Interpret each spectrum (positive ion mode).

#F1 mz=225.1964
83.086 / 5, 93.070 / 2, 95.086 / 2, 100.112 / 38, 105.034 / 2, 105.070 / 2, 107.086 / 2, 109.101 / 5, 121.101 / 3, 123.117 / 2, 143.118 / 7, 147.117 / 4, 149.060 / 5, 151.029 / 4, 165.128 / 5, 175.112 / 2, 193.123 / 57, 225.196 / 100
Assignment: Tentatively Dicyclohexylurea, O=C(NC1CCCCC1)NC1CCCCC1 (C13H24N2O, [M+H]+). Observed at 9.0 min.

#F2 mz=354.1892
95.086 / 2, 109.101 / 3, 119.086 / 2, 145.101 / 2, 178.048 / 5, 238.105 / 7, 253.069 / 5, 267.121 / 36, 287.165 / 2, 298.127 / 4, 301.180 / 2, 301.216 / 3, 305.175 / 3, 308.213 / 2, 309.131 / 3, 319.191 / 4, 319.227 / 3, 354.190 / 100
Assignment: C16H29NNaO6+; most likely C16H29NO6 as [M+Na]+. No structure assigned. Estimated probability 0.88. Observed at 9.2 min.
Peaks:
  m/z 95.086 C7H11+
  m/z 109.101 C8H13+
  m/z 119.086 C9H11+
  m/z 145.101 C11H13+
  m/z 178.048 C7H9NNaO3+
  m/z 238.105 C10H17NNaO4+
  m/z 253.069 C10H14NaO6+
  m/z 267.121 C12H20NaO5+ (loss of C4H9NO)
  m/z 298.127 C12H21NNaO6+ (loss of C4H8)
  m/z 309.131 C14H22NaO6+ (loss of C2H7N)
  m/z 354.190 C16H29NNaO6+ precursor

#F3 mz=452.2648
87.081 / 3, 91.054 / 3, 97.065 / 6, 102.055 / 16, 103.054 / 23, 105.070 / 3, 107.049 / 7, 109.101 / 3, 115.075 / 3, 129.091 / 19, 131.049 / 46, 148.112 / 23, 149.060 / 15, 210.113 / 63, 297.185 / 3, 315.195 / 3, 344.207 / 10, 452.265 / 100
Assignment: Ion formula probably C24H38NO7+. Estimated probability 0.82. Observed at 9.2 min.
Peaks:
  m/z 87.081 C5H11O+
  m/z 91.054 C7H7+
  m/z 97.065 C6H9O+
  m/z 102.055 C4H8NO2+
  m/z 103.054 C8H7+
  m/z 105.070 C8H9+
  m/z 107.049 C7H7O+
  m/z 109.101 C8H13+
  m/z 115.075 C6H11O2+
  m/z 129.091 C7H13O2+
  m/z 131.049 C9H7O+
  m/z 148.112 C10H14N+
  m/z 149.060 C9H9O2+
  m/z 210.113 C11H16NO3+
  m/z 315.195 C20H27O3+
  m/z 344.207 C17H30NO6+
  m/z 452.265 C24H38NO7+ precursor

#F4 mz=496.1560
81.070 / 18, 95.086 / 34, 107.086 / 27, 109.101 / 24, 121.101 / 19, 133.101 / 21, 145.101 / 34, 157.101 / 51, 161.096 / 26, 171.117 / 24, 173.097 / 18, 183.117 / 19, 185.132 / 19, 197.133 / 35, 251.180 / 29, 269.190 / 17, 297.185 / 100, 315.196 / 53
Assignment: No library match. Formula: undetermined. By mass alone: 171.117 C13H15+, 157.101 C12H13+, 145.101 C11H13+, 133.101 C10H13+, 121.101 C9H13+, 109.101 C8H13+, 107.086 C8H11+, 95.086 C7H11+, 81.070 C6H9+. Observed at 9.2 min.

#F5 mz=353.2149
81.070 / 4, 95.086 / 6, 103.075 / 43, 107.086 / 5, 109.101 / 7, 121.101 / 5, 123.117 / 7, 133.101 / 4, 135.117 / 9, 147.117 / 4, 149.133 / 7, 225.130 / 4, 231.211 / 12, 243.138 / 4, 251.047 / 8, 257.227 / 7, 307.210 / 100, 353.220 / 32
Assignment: C20H33O3S+; most likely C20H32O3S as [M+H]+. No structure assigned. Estimated probability 0.85. Observed at 9.2 min.
Peaks:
  m/z 81.070 C6H9+
  m/z 95.086 C7H11+
  m/z 103.075 C5H11O2+
  m/z 107.086 C8H11+
  m/z 109.101 C8H13+
  m/z 121.101 C9H13+
  m/z 123.117 C9H15+
  m/z 135.117 C10H15+
  m/z 147.117 C11H15+
  m/z 149.133 C11H17+
  m/z 231.211 C17H27+
  m/z 257.227 C19H29+ (loss of CH4O3S)
  m/z 307.210 C19H31OS+ (loss of CH2O2)

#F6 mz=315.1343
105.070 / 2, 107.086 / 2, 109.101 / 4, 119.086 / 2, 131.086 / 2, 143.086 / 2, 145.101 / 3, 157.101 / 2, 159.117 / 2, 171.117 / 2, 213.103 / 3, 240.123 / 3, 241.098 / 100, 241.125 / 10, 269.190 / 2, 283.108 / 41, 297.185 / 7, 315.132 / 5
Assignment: C17H19N2O4+; most likely C17H18N2O4 as [M+H]+. No structure assigned. Estimated probability 0.90. Observed at 9.3 min.
Peaks:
  m/z 241.098 C14H13N2O2+ (loss of C3H6O2)
  m/z 283.108 C16H15N2O3+ (loss of CH4O)
  m/z 315.132 C17H19N2O4+ precursor

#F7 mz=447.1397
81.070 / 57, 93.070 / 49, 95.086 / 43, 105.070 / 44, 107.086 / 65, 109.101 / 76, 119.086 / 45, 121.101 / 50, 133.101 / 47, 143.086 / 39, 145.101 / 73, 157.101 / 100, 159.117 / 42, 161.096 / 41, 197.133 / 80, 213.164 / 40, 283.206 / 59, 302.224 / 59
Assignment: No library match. Formula candidates: C21H28BrN4O2+ 0.42; C21H23N2O9+ 0.26. By mass alone: 159.117 C12H15+, 157.101 C12H13+, 145.101 C11H13+, 143.086 C11H11+, 133.101 C10H13+, 121.101 C9H13+, 119.086 C9H11+, 109.101 C8H13+, 107.086 C8H11+, 105.070 C8H9+, 95.086 C7H11+, 93.070 C7H9+, 81.070 C6H9+. Observed at 9.4 min.

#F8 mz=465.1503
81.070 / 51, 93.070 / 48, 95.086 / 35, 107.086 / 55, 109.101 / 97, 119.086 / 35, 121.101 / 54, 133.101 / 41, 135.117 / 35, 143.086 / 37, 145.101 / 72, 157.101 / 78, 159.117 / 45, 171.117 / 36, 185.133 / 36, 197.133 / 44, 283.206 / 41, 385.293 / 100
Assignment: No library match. Formula: undetermined. By mass alone: 171.117 C13H15+, 159.117 C12H15+, 157.101 C12H13+, 145.101 C11H13+, 143.086 C11H11+, 135.117 C10H15+, 133.101 C10H13+, 121.101 C9H13+, 119.086 C9H11+, 109.101 C8H13+, 107.086 C8H11+, 95.086 C7H11+, 93.070 C7H9+, 81.070 C6H9+. Observed at 9.4 min.

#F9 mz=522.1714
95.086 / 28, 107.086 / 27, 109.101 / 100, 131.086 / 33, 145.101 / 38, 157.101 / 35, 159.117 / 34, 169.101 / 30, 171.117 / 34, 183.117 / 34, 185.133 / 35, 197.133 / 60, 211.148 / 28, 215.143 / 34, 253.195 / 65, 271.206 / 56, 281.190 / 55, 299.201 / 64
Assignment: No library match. Formula candidates: C25H33NO7PS+ 0.09. By mass alone: 171.117 C13H15+, 169.101 C13H13+, 159.117 C12H15+, 157.101 C12H13+, 145.101 C11H13+, 131.086 C10H11+, 109.101 C8H13+, 107.086 C8H11+, 95.086 C7H11+. Observed at 9.4 min.

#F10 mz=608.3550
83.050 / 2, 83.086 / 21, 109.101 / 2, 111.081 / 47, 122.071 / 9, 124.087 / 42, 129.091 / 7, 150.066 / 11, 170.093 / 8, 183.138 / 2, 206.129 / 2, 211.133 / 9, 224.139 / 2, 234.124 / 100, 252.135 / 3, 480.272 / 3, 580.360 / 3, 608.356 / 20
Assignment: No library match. Formula candidates: C31H50N3O9+ 0.71. Under C31H50N3O9+: assigned ions: 234.124 C12H16N3O2+, 211.133 C12H19O3+, 170.093 C7H12N3O2+, 150.066 C7H8N3O+, 129.091 C7H13O2+, 124.087 C6H10N3+, 122.071 C6H8N3+, 111.081 C7H11O+, 83.086 C6H11+. Observed at 9.5 min.

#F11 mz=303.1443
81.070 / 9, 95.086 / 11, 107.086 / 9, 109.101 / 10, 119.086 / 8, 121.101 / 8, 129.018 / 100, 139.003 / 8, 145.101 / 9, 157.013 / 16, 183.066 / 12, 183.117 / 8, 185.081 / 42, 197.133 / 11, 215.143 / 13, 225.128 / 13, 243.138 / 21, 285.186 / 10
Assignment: C14H23O7+; most likely C14H22O7 as [M+H]+. No structure assigned. Likely class: Carboxylic acids and derivatives. Estimated probability 0.85. Observed at 9.5 min.
Peaks:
  m/z 81.070 C6H9+
  m/z 95.086 C7H11+
  m/z 107.086 C8H11+
  m/z 109.101 C8H13+
  m/z 119.086 C9H11+
  m/z 121.101 C9H13+
  m/z 129.018 C5H5O4+
  m/z 145.101 C11H13+
  m/z 157.013 C6H5O5+
  m/z 183.066 C9H11O4+
  m/z 185.081 C9H13O4+

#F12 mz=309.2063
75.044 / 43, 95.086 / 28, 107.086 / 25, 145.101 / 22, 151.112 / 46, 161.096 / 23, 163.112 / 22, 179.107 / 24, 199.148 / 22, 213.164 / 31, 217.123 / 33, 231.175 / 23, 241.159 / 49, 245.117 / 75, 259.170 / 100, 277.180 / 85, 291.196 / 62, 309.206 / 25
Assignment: C18H29O4+; most likely C18H28O4 as [M+H]+. No structure assigned. Estimated probability 0.85. Observed at 9.6 min.
Peaks:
  m/z 75.044 C3H7O2+
  m/z 95.086 C7H11+
  m/z 107.086 C8H11+
  m/z 145.101 C11H13+
  m/z 151.112 C10H15O+
  m/z 161.096 C11H13O+
  m/z 163.112 C11H15O+
  m/z 179.107 C11H15O2+
  m/z 199.148 C15H19+
  m/z 213.164 C16H21+ (loss of C2H8O4)
  m/z 231.175 C16H23O+ (loss of C2H6O3)
  m/z 241.159 C17H21O+ (loss of CH8O3)
  m/z 259.170 C17H23O2+ (loss of CH6O2)
  m/z 277.180 C17H25O3+ (loss of CH4O)
  m/z 291.196 C18H27O3+ (loss of H2O)
  m/z 309.206 C18H29O4+ precursor

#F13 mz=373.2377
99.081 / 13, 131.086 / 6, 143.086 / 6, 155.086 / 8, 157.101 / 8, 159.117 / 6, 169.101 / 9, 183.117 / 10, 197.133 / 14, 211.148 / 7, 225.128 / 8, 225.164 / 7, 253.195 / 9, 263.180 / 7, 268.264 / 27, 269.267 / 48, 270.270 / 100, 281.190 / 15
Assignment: Ion formula probably C23H33O4+. Much of the strong signal is not assigned to this ion. Observed at 9.6 min.

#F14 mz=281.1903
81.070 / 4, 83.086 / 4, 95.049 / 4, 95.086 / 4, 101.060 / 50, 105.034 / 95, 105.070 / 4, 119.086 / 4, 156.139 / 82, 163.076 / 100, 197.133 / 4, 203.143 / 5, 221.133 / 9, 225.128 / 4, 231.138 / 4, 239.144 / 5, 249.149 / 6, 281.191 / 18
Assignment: Ion formula probably C20H25O+. Much of the strong signal is not assigned to this ion. Observed at 9.7 min.

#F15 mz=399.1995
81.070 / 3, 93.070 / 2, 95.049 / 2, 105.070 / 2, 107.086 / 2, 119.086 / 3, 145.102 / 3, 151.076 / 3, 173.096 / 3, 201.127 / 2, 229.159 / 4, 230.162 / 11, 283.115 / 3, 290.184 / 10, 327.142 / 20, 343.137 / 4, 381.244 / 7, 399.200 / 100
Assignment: Ion formula probably C18H32NaO8+. Estimated probability 0.57. Observed at 9.7 min.
Peaks:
  m/z 81.070 C6H9+
  m/z 93.070 C7H9+
  m/z 95.049 C6H7O+
  m/z 105.070 C8H9+
  m/z 107.086 C8H11+
  m/z 119.086 C9H11+
  m/z 145.102 C11H13+
  m/z 151.076 C9H11O2+
  m/z 173.096 C12H13O+
  m/z 201.127 C14H17O+
  m/z 229.159 C16H21O+
  m/z 283.115 C12H20NaO6+
  m/z 327.142 C14H24NaO7+ (loss of C4H8O)
  m/z 343.137 C14H24NaO8+ (loss of C4H8)
  m/z 399.200 C18H32NaO8+ precursor

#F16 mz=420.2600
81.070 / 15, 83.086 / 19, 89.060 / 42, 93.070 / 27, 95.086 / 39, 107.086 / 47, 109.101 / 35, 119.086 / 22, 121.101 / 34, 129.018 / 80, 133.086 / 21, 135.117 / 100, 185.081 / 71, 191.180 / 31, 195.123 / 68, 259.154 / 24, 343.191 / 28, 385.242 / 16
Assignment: Ion formula probably C20H38NO8+. Estimated probability 0.72. Observed at 9.8 min.
Peaks:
  m/z 81.070 C6H9+
  m/z 83.086 C6H11+
  m/z 89.060 C4H9O2+
  m/z 93.070 C7H9+
  m/z 95.086 C7H11+
  m/z 107.086 C8H11+
  m/z 109.101 C8H13+
  m/z 119.086 C9H11+
  m/z 121.101 C9H13+
  m/z 129.018 C5H5O4+
  m/z 133.086 C6H13O3+
  m/z 135.117 C10H15+
  m/z 185.081 C9H13O4+
  m/z 191.180 C14H23+
  m/z 195.123 C8H19O5+
  m/z 259.154 C13H23O5+

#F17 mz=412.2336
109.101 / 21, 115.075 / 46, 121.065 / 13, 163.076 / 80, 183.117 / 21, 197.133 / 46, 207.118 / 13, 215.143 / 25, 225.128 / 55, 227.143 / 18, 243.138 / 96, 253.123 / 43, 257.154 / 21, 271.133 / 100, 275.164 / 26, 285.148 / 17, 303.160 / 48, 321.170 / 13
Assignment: C21H34NO7+; most likely C21H30O7 as [M+NH4]+. No structure assigned. Estimated probability 0.98. Observed at 9.8 min.
Peaks:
  m/z 109.101 C8H13+
  m/z 115.075 C6H11O2+
  m/z 121.065 C8H9O+
  m/z 163.076 C10H11O2+
  m/z 183.117 C14H15+
  m/z 197.133 C15H17+
  m/z 207.118 C16H15+
  m/z 215.143 C15H19O+
  m/z 225.128 C16H17O+
  m/z 275.164 C17H23O3+
  m/z 285.148 C18H21O3+
  m/z 303.160 C18H23O4+
  m/z 321.170 C18H25O5+ (loss of C3H9NO2)

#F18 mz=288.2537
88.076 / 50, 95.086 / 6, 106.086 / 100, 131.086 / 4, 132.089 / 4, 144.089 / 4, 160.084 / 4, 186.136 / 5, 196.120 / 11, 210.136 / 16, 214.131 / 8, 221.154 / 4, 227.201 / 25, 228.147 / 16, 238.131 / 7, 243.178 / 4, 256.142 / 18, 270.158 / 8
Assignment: Tentatively Lauryl diethanolamide, CCCCCCCCCCCC(=O)N(CCO)CCO or a related isomer (C16H33NO3, [M+H]+). Likely class: Fatty Acyls. Estimated probability 0.62. Observed at 9.8 min.
Peaks:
  m/z 88.076 C4H10NO+
  m/z 95.086 C7H11+
  m/z 106.086 C4H12NO2+
  m/z 131.086 C10H11+
  m/z 227.201 C14H27O2+ (loss of C2H7NO)
Ranked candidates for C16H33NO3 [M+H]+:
  Lauryl diethanolamide, CCCCCCCCCCCC(=O)N(CCO)CCO 62%
  none of these 38%

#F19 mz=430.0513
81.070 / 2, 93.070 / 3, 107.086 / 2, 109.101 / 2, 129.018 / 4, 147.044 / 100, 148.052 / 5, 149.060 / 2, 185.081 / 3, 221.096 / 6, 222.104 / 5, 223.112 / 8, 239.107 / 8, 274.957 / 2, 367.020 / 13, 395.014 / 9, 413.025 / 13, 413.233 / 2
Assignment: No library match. Formula candidates: C21H17ClNO5S+ 0.27. Precursor loses NH3 to 413.025. Observed at 9.8 min.

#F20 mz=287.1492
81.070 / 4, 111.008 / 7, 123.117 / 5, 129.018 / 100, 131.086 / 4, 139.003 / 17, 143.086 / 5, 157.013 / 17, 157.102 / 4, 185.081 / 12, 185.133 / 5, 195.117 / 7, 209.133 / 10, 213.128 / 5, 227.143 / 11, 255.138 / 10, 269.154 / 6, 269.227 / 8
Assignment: C14H23O6+; most likely C14H22O6 as [M+H]+. No structure assigned. Estimated probability 0.82. Observed at 9.9 min.
Peaks:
  m/z 81.070 C6H9+
  m/z 111.008 C5H3O3+
  m/z 123.117 C9H15+
  m/z 129.018 C5H5O4+
  m/z 131.086 C10H11+
  m/z 143.086 C11H11+
  m/z 157.013 C6H5O5+
  m/z 157.102 C12H13+
  m/z 185.081 C9H13O4+

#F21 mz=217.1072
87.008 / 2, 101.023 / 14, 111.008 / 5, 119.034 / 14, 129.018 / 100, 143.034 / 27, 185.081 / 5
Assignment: Ion formula probably C10H17O5+. Likely class: Keto acids and derivatives. Possibly formed in the source. Estimated probability 0.84. Observed at 9.9 min.
Peaks:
  m/z 101.023 C4H5O3+
  m/z 111.008 C5H3O3+
  m/z 119.034 C4H7O4+ (loss of C6H10O)
  m/z 129.018 C5H5O4+ (loss of C5H12O)
  m/z 143.034 C6H7O4+ (loss of C4H10O)
  m/z 185.081 C9H13O4+ (loss of CH4O)

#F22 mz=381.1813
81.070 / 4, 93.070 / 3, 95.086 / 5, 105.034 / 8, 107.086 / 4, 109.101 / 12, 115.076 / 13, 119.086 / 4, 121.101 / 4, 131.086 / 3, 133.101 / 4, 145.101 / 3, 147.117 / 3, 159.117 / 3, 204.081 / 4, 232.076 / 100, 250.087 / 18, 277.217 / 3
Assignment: Tentatively CCC(COC(=O)C(C#N)=C(c1ccccc1)c1ccccc1)CC(=O)O or a related isomer (C22H21NO4, [M+NH4]+). Likely class: Benzene and substituted derivatives. Estimated probability 0.50. Observed at 9.9 min.
Peaks:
  m/z 81.070 C6H9+
  m/z 95.086 C7H11+
  m/z 105.034 C7H5O+
  m/z 107.086 C8H11+
  m/z 109.101 C8H13+
  m/z 115.076 C6H11O2+
  m/z 204.081 C15H10N+
  m/z 232.076 C16H10NO+
  m/z 250.087 C16H12NO2+
Ranked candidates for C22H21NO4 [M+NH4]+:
  CCC(COC(=O)C(C#N)=C(c1ccccc1)c1ccccc1)CC(=O)O 13%
  4-acetyloxybutyl 2-cyano-3,3-diphenylprop-2-enoate, CC(=O)OCCCCOC(=O)C(C#N)=C(c1ccccc1)c1ccccc1 6%
  none of these 81%

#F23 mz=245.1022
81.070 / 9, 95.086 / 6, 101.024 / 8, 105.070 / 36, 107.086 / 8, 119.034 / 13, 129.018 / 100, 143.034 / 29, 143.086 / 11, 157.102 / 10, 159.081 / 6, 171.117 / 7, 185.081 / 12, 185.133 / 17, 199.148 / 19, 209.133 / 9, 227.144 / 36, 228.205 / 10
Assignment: Ion formula probably C11H17O6+. Estimated probability 0.84. Observed at 9.9 min.
Peaks:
  m/z 81.070 C6H9+
  m/z 95.086 C7H11+
  m/z 101.024 C4H5O3+
  m/z 105.070 C8H9+
  m/z 107.086 C8H11+
  m/z 119.034 C4H7O4+
  m/z 129.018 C5H5O4+
  m/z 143.034 C6H7O4+
  m/z 185.081 C9H13O4+ (loss of C2H4O2)

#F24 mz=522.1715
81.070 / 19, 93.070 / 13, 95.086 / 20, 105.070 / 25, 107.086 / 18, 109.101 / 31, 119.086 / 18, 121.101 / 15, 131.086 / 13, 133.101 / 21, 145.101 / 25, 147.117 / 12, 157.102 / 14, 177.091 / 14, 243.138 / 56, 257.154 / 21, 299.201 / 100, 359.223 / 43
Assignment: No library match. Formula candidates: C25H33NO7PS+ 0.10. By mass alone: 157.102 C12H13+, 147.117 C11H15+, 145.101 C11H13+, 133.101 C10H13+, 131.086 C10H11+, 121.101 C9H13+, 119.086 C9H11+, 109.101 C8H13+, 107.086 C8H11+, 105.070 C8H9+, 95.086 C7H11+, 93.070 C7H9+, 81.070 C6H9+. Observed at 10.2 min.

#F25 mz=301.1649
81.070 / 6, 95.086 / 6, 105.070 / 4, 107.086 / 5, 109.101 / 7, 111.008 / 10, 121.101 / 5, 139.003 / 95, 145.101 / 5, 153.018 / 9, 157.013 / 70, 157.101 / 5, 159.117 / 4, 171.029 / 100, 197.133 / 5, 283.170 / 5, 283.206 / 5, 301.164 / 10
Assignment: C15H25O6+; most likely C15H24O6 as [M+H]+. No structure assigned. Estimated probability 0.81. Observed at 10.2 min.
Peaks:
  m/z 81.070 C6H9+
  m/z 95.086 C7H11+
  m/z 105.070 C8H9+
  m/z 107.086 C8H11+
  m/z 109.101 C8H13+
  m/z 111.008 C5H3O3+
  m/z 121.101 C9H13+
  m/z 145.101 C11H13+
  m/z 153.018 C7H5O4+
  m/z 157.013 C6H5O5+
  m/z 157.101 C12H13+
  m/z 159.117 C12H15+
  m/z 171.029 C7H7O5+
  m/z 301.164 C15H25O6+ precursor
Ranked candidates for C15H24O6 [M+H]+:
  CCCCOC(=O)C=C(CC(=O)OCCCC)C(=O)OC (in silico) 10%
  CCCCOC(=O)CC(=CC(=O)OC)C(=O)OCCCC (in silico) 6%
  none of these 84%

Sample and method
Source given for the study: environmental samples
Instrument: Q Exactive
Preparation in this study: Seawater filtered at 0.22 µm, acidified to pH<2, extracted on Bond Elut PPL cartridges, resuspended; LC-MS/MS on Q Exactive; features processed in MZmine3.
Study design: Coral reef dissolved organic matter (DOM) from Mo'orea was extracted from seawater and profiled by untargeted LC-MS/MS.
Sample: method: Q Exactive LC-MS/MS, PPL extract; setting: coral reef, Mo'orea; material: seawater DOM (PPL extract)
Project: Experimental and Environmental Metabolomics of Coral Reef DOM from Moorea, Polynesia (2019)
